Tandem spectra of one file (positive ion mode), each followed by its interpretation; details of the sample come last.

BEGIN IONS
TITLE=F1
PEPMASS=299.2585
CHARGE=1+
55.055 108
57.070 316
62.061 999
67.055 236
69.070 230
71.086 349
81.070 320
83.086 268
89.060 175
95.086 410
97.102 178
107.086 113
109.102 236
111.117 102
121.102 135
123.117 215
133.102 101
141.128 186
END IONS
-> Ion formula C18H35O3+; adduct and structure open. Likely class: Fatty Acyls. Estimated probability 1.00. Retention time: 372 s.
Peaks: 55.055 C4H7+; 57.070 C4H9+; 67.055 C5H7+; 69.070 C5H9+; 71.086 C5H11+; 81.070 C6H9+; 83.086 C6H11+; 95.086 C7H11+; 97.102 C7H13+; 107.086 C8H11+ loss of C10H24O3; 109.102 C8H13+ loss of C10H22O3; 111.117 C8H15+ loss of C10H20O3; 121.102 C9H13+ loss of C9H22O3; 123.117 C9H15+ loss of C9H20O3; 133.102 C10H13+ loss of C8H22O3; 141.128 C9H17O+ loss of C9H18O2
Structure candidates for C18H34O3 [M+H]+, most likely first: 10-Oxooctadecanoic acid, CCCCCCCCC(=O)CCCCCCCCC(=O)O: 12%; FA 18:1+1O, CCCCCCCCC1OC1CCCCCCCC(=O)O: 7%; other: 81%

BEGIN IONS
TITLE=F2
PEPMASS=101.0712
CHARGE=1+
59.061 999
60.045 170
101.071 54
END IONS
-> C4H9N2O+; most likely C4H8N2O as [M+H]+. No structure assigned. Likely class: Carboxylic acids and derivatives. Estimated probability 0.82. Retention time: 380 s.
Peaks: 59.061 C2H7N2+ loss of C2H2O; 60.045 C2H6NO+ loss of C2H3N; 101.071 C4H9N2O+ (precursor)
Structure candidates for C4H8N2O [M+H]+, most likely first: N-(1-aminoethylidene)acetamide, CC(=O)N=C(C)N: 20%; N-(methyliminomethyl)acetamide, CN=CNC(C)=O: 5%; other: 75%

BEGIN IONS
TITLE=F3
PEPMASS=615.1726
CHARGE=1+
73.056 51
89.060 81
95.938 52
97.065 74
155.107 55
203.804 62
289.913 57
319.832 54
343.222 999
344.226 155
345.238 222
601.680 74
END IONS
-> By mass alone: 155.107 C9H15O2+, 97.065 C6H9O+, 89.060 C4H9O2+. Retention time: 367 s.

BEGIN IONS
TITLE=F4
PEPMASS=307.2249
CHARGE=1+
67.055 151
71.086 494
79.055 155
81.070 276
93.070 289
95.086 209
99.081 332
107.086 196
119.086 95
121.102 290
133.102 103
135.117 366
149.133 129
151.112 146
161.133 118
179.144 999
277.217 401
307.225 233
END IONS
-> By mass alone: 107.086 C8H11+, 99.081 C6H11O+, 95.086 C7H11+, 93.070 C7H9+, 81.070 C6H9+, 79.055 C6H7+, 71.086 C5H11+, 67.055 C5H7+. Retention time: 379 s.

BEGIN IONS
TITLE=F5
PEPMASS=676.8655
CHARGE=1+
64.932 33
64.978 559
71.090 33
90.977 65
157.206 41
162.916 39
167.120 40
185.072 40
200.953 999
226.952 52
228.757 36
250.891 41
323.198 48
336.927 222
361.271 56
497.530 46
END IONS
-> Reads as inorganic or metal-containing ion. Estimated probability 0.80. Retention time: 380 s.

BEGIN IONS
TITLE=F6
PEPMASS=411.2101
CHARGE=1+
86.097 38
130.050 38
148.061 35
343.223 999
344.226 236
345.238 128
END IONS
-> Ranked ion formulas (unconfirmed): C24H31N2O2S+ 0.08. Retention time: 367 s.

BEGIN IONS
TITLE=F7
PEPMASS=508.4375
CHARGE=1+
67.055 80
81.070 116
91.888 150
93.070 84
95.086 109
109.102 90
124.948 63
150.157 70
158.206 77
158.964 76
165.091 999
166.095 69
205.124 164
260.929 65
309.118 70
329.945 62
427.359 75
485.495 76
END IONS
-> Tentative composition C31H58NO4+. Estimated probability 0.80. Retention time: 363 s.
Peaks: 67.055 C5H7+; 81.070 C6H9+; 93.070 C7H9+; 95.086 C7H11+; 109.102 C8H13+; 165.091 C10H13O2+; 205.124 C13H17O2+; 427.359 C29H47O2+ loss of C2H11NO2

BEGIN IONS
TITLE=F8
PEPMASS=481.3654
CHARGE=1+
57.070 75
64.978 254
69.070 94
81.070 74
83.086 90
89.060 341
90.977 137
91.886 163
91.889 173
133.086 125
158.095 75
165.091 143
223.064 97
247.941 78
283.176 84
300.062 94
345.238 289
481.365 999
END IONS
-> By mass alone: 133.086 C6H13O3+, 89.060 C4H9O2+, 83.086 C6H11+, 81.070 C6H9+, 69.070 C5H9+, 57.070 C4H9+. Retention time: 379 s.

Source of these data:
Mass spectrometer: maXis II
Sample metadata: run type: standard
Dataset: Foodomics - Workshop Dataset
Tags: Foodomics
